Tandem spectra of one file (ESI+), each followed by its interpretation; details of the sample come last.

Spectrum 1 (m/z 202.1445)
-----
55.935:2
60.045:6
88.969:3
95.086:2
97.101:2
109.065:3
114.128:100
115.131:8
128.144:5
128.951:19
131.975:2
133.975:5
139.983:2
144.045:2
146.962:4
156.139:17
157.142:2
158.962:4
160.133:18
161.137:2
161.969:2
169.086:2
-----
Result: [M+H]+ of C10H19NO3; best candidate, uncertain: N-Acetylaminooctanoic acid, CCCCCCC(NC(C)=O)C(=O)O. (p = 0.70). It comes off at 3.5 min.
Structure candidates for C10H19NO3 [M+H]+, most likely first: N-Acetylaminooctanoic acid, CCCCCCC(NC(C)=O)C(=O)O 70%; other 30%
Peaks: 60.045 C2H6NO+ loss of C8H14O2; 114.128 C7H16N+ loss of C3H4O3; 128.144 C8H18N+ loss of C2H2O3; 156.139 C9H18NO+ loss of CH2O2; 160.133 C8H18NO2+ loss of C2H2O

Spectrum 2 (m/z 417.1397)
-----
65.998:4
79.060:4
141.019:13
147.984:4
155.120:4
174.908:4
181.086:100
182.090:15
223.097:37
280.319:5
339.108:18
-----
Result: Likely formula C18H24O11 ([M+H]+, ion C18H25O11+). (p = 0.86). It comes off at 3.6 min.
Structure candidates for C18H24O11 [M+H]+, most likely first: COc1cc(CCC(=O)OC2OC(C(=O)O)C(O)C(O)C2O)cc(OC)c1OC (in silico) 14%; other 86%
Peaks: 141.019 C6H5O4+; 181.086 C10H13O3+; 223.097 C12H15O4+ loss of C6H10O7; 339.108 C16H19O8+ loss of C2H6O3

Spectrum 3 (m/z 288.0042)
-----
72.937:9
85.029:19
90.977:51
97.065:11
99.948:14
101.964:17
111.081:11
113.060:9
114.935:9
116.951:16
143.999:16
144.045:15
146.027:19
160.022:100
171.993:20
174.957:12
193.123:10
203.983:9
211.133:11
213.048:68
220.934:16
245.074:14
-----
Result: Low-mass fragments fit 85.029 C4H5O2+. It comes off at 3.6 min.

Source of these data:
Species: Homo sapiens
MS platform: Q Exactive
Study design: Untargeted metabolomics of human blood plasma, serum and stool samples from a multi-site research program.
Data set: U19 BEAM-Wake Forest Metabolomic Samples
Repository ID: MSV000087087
